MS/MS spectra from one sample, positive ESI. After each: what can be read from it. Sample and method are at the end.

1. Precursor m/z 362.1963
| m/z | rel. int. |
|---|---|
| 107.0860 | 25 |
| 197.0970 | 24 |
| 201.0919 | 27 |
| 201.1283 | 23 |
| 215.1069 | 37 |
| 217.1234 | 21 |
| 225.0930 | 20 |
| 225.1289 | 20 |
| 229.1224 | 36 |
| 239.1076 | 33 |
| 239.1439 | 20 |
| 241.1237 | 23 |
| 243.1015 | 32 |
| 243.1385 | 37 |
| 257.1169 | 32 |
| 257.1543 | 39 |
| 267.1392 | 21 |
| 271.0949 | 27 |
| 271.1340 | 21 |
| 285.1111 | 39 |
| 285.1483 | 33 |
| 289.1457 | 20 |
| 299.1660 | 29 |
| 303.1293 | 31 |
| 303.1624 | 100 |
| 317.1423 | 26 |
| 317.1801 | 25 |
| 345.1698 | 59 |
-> Composition C20H28NO5+; not identified further. Eluted at 10.3 min.
Fragment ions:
345.1698 C20H25O5+ (NH3 lost)
289.1457 C20H19NO+•
285.1483 C18H21O3+ (C2H7NO2 lost)
285.1111 C17H17O4+ (C3H11NO lost)
257.1543 C17H21O2+ (C3H7NO3 lost)
257.1169 C16H17O3+ (C4H11NO2 lost)
243.1385 C16H19O2+ (C4H9NO3 lost)
243.1015 C15H15O3+ (C5H13NO2 lost)
239.1439 C17H19O+ (C3H9NO4 lost)
229.1224 C15H17O2+ (C5H11NO3 lost)
215.1069 C14H15O2+ (C6H13NO3 lost)
201.1283 C14H17O+ (C6H11NO4 lost)
201.0919 C13H13O2+ (C7H15NO3 lost)
197.0970 C14H13O+ (C6H15NO4 lost)
107.0860 C8H11+

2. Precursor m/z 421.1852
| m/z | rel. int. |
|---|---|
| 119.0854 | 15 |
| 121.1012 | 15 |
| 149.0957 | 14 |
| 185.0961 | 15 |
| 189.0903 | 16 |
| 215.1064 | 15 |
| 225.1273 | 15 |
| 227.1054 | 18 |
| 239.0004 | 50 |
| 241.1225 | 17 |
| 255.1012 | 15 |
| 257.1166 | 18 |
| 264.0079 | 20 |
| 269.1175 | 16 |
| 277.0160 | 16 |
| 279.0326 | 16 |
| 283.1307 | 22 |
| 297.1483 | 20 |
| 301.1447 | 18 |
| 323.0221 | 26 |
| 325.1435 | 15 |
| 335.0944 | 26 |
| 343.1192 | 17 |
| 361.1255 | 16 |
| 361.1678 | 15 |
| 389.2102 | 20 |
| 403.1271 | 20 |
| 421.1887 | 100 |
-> Best ion formula, uncertain: C22H29O8+. Eluted at 10.4 min.

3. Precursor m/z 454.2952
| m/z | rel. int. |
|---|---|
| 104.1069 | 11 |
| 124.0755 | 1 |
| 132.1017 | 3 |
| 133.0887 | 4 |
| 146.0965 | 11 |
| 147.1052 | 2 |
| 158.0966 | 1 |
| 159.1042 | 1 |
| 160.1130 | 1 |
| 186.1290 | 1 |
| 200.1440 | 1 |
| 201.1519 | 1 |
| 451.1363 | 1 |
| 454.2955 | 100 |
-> By mass alone: 158.0966 C11H12N+, 146.0965 C10H12N+, 132.1017 C6H14NO2+, 124.0755 C7H10NO+, 104.1069 C5H14NO+. Possible markers: 104.1069 (choline). Eluted at 10.4 min.

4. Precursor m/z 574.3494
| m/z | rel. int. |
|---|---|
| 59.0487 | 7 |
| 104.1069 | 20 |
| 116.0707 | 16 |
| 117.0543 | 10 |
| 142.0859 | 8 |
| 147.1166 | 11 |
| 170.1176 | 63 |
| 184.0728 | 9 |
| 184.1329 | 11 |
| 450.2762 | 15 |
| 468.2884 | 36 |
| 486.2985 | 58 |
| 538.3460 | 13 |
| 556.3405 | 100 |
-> Tentative formulas, best first: C34H49NNaO5+, score 0.24. By mass alone: 170.1176 C9H16NO2+, 147.1166 C11H15+, 142.0859 C7H12NO2+, 117.0543 C5H9O3+, 116.0707 C5H10NO2+, 104.1069 C5H14NO+, 59.0487 C3H7O+. Possible markers: 104.1069 (choline). Eluted at 12.0 min.

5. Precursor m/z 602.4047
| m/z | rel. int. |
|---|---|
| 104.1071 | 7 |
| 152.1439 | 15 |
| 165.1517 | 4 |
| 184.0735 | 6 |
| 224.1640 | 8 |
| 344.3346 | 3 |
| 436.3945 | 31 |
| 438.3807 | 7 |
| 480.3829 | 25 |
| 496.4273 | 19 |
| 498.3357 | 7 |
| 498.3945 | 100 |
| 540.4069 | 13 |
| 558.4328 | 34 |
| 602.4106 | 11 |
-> By mass alone: 152.1439 C10H18N+, 104.1071 C5H14NO+. Eluted at 13.0 min.

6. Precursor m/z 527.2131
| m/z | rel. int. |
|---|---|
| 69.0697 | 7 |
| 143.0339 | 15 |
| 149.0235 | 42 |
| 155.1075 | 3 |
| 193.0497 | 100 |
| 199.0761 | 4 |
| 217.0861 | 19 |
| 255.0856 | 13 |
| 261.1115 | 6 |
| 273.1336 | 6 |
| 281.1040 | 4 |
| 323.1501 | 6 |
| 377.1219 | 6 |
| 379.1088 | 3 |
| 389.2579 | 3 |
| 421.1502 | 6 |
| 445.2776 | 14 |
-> Best ion formula, uncertain: C25H35O12+. Eluted at 13.3 min.
Fragment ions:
421.1502 C21H25O9+ (C4H10O3 lost)
377.1219 C19H21O8+ (C6H14O4 lost)
273.1336 C13H21O6+
261.1115 C15H17O4+
255.0856 C12H15O6+
217.0861 C13H13O3+
199.0761 C13H11O2+
193.0497 C10H9O4+
149.0235 C8H5O3+
143.0339 C6H7O4+
69.0697 C5H9+

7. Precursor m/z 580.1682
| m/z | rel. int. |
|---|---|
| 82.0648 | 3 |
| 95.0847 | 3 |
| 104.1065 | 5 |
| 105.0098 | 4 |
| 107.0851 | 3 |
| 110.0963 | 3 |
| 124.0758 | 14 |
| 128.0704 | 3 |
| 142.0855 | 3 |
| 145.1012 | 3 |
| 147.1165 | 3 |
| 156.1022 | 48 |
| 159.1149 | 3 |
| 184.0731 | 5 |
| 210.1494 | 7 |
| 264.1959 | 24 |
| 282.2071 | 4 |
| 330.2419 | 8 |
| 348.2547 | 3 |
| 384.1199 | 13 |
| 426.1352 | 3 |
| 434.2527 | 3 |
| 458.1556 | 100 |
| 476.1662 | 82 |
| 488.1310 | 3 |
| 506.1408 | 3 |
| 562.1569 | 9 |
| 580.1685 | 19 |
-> By mass alone: 156.1022 C8H14NO2+, 124.0758 C7H10NO+. Eluted at 14.2 min.

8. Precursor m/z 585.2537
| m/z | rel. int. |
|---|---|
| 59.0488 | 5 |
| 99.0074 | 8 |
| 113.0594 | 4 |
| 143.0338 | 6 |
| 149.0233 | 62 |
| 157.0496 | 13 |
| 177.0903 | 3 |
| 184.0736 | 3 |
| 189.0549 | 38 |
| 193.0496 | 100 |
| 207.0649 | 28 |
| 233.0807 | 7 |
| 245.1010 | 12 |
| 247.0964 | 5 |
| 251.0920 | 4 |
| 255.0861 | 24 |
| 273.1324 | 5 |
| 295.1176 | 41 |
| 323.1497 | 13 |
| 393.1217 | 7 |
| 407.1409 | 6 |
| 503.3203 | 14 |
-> Best ion formula, uncertain: C28H41O13+. Another ion of the same compound would help confirm this. Eluted at 14.5 min.
Fragment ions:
323.1497 C17H23O6+
295.1176 C15H19O6+
273.1324 C13H21O6+
255.0861 C12H15O6+
247.0964 C14H15O4+
245.1010 C11H17O6+
233.0807 C13H13O4+
207.0649 C11H11O4+
193.0496 C10H9O4+
189.0549 C11H9O3+
157.0496 C7H9O4+
149.0233 C8H5O3+
143.0338 C6H7O4+
99.0074 C4H3O3+
59.0488 C3H7O+

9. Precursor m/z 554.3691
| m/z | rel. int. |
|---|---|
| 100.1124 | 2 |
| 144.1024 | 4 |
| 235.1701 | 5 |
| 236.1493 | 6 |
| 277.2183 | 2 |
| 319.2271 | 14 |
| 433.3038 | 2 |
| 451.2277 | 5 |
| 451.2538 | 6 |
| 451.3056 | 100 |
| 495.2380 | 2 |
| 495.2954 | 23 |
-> Tentative formulas, best first: C30H52NO8+, score 0.66. Under C30H52NO8+: fragment formulas: 495.2954 C27H43O8+, 451.3056 C26H43O6+, 319.2271 C20H31O3+, 236.1493 C10H22NO5+, 235.1701 C15H23O2+. Losses from the precursor: C3H9N to 495.2954. Eluted at 14.9 min.

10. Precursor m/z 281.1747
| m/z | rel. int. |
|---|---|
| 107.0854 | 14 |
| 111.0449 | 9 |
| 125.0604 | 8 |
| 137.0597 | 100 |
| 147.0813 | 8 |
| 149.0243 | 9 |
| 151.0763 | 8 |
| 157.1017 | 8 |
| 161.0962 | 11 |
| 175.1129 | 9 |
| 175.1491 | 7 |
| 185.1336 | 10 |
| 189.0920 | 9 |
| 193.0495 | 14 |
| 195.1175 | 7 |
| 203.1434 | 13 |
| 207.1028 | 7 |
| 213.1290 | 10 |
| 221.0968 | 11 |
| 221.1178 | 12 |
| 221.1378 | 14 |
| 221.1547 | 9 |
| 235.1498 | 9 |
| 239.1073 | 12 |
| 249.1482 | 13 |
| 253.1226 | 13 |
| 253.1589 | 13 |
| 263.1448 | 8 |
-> Composition C16H25O4+; not identified further. A better scan would help confirm this. Eluted at 15.0 min.
Possible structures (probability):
0.06 Artemether, COC1OC2OC3(C)CCC4C(C)CCC(C1C)C24OO3 as [M+H-H2O]+
0.06 C=C(C)C=CC(=O)C(C)(C)CC(OC(C)=O)C(=O)CC as [M+H]+
0.03 CC1=CC2OC3C(O)CCC(C)(C2(CO)CC1)C31CO1 as [M+H]+
0.85 not listed
Fragment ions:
249.1482 C15H21O3+ (CH4O lost)
221.1178 C13H17O3+ (C3H8O lost)
203.1434 C14H19O+ (C2H6O3 lost)
195.1175 C15H15+ (CH10O4 lost)
175.1491 C13H19+ (C3H6O4 lost)
161.0962 C11H13O+ (C5H12O3 lost)
151.0763 C9H11O2+ (C7H14O2 lost)
149.0243 C8H5O3+ (C8H20O lost)
147.0813 C10H11O+ (C6H14O3 lost)
137.0597 C8H9O2+ (C8H16O2 lost)
125.0604 C7H9O2+ (C9H16O2 lost)
111.0449 C6H7O2+ (C10H18O2 lost)
107.0854 C8H11+ (C8H14O4 lost)

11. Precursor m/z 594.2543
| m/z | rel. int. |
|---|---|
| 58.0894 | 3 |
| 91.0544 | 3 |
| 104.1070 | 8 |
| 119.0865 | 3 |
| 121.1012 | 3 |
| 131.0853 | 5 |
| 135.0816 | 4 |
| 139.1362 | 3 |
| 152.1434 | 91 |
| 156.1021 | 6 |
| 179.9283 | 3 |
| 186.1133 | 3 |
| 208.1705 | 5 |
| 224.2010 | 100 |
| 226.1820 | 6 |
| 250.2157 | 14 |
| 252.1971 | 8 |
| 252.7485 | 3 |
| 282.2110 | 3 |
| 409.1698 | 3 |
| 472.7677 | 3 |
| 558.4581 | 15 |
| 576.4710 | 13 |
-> Best ion formula, uncertain: C29H40NO12+. Another ion of the same compound would help confirm this. Eluted at 15.0 min.
Fragment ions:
250.2157 C16H28NO+
224.2010 C14H26NO+
208.1705 C13H22NO+
156.1021 C8H14NO2+
152.1434 C10H18N+
131.0853 C10H11+

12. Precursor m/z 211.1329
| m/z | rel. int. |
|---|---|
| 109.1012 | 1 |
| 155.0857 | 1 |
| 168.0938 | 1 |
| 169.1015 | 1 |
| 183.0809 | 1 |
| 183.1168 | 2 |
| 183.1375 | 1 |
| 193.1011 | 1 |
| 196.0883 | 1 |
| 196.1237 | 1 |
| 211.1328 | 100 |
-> Best ion formula, uncertain: C12H19O3+. Another ion of the same compound would help confirm this. Eluted at 15.2 min.

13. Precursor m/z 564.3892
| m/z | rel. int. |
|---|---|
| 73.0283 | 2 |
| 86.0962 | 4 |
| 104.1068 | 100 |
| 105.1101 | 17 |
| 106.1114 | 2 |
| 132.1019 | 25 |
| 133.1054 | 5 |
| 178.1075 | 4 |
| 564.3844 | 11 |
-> Tentative formulas, best first: C32H54NO7+, score 0.84. Under C32H54NO7+: peaks explained: 132.1019 C6H14NO2+, 104.1068 C5H14NO+. Eluted at 17.3 min.

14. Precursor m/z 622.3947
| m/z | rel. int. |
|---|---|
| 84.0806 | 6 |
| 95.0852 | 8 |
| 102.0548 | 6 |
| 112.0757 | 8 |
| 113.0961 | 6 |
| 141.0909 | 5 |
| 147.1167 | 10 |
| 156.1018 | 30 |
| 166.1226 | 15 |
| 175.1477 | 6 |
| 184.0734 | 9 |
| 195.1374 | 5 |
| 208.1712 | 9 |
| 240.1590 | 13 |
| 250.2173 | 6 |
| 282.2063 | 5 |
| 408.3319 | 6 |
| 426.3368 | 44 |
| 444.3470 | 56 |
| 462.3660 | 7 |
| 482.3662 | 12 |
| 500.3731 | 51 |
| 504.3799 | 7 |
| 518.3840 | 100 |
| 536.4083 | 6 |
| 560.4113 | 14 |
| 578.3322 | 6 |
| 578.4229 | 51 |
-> Best ion formula, uncertain: C34H56NO9+. Eluted at 17.6 min.
Fragment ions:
578.3322 C31H48NO9+ (C3H8 lost)
518.3840 C31H52NO5+ (C3H4O4 lost)
500.3731 C31H50NO4+ (C3H6O5 lost)
444.3470 C28H46NO3+ (C6H10O6 lost)
426.3368 C28H44NO2+ (C6H12O7 lost)
408.3319 C21H46NO6+
282.2063 C16H28NO3+
250.2173 C16H28NO+
240.1590 C13H22NO3+
195.1374 C12H19O2+
175.1477 C13H19+
166.1226 C10H16NO+
156.1018 C8H14NO2+
147.1167 C11H15+
141.0909 C8H13O2+
113.0961 C7H13O+
112.0757 C6H10NO+
102.0548 C4H8NO2+
95.0852 C7H11+
84.0806 C5H10N+

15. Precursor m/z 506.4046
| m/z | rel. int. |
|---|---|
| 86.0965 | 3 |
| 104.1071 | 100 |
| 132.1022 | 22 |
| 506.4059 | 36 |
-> Tentative formulas, best first: C27H56NO7+, score 0.84. By mass alone: 132.1022 C6H14NO2+, 104.1071 C5H14NO+. Possible markers: 104.1071 (choline). Eluted at 17.6 min.

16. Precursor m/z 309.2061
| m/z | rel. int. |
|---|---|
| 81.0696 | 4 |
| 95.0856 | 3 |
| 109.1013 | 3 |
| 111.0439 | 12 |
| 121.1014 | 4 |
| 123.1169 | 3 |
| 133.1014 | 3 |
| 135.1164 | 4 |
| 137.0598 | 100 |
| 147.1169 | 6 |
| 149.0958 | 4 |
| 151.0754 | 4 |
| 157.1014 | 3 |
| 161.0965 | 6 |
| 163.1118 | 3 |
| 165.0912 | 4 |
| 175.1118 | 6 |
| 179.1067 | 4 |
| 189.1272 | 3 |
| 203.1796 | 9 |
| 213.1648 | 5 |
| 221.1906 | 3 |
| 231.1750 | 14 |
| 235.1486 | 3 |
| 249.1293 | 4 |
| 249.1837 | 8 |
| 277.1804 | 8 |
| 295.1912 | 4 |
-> Ion C18H29O4+, likely [M+H]+ of C18H28O4; structure open. Eluted at 17.7 min.
Fragment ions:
295.1912 C17H27O4+ (CH2 lost)
277.1804 C17H25O3+ (CH4O lost)
231.1750 C16H23O+ (C2H6O3 lost)
203.1796 C15H23+ (C3H6O4 lost)
179.1067 C11H15O2+ (C7H14O2 lost)
175.1118 C12H15O+ (C6H14O3 lost)
161.0965 C11H13O+ (C7H16O3 lost)
147.1169 C11H15+ (C7H14O4 lost)
137.0598 C8H9O2+ (C10H20O2 lost)
135.1164 C10H15+ (C8H14O4 lost)
111.0439 C6H7O2+ (C12H22O2 lost)
81.0696 C6H9+

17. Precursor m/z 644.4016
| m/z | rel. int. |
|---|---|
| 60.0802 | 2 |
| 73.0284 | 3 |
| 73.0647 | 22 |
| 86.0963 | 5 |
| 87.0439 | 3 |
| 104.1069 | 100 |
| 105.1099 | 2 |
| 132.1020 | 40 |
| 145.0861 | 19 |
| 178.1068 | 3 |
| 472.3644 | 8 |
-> Tentative formulas, best first: C33H58NO11+, score 0.35. By mass alone: 145.0861 C7H13O3+, 132.1020 C6H14NO2+, 104.1069 C5H14NO+, 86.0963 C5H12N+, 73.0647 C4H9O+. Possible markers: 104.1069 (choline). Eluted at 17.9 min.

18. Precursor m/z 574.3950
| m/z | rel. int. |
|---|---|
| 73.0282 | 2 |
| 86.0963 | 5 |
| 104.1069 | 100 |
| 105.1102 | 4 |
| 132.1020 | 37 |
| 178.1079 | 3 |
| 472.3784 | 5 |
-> Ion C30H56NO9+, likely [M+H]+ of C30H55NO9; structure open. A better scan would help confirm this. Eluted at 18.0 min.
Fragment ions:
132.1020 C6H14NO2+
104.1069 C5H14NO+
86.0963 C5H12N+

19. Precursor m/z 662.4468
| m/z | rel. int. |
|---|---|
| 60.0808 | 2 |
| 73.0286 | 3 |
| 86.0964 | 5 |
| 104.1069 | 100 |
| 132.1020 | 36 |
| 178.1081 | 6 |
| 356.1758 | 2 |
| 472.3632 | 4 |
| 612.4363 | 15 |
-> By mass alone: 132.1020 C6H14NO2+, 104.1069 C5H14NO+, 86.0964 C5H12N+. Possible markers: 104.1069 (choline). Eluted at 18.0 min.

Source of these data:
Source given for the study: environmental samples
Instrument: Q Exactive
Preparation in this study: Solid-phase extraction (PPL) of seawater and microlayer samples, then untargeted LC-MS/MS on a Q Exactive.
Setting: seaspray mesocosm
Extract: solid-phase extraction (PPL)
Material: total organic matter
Dataset: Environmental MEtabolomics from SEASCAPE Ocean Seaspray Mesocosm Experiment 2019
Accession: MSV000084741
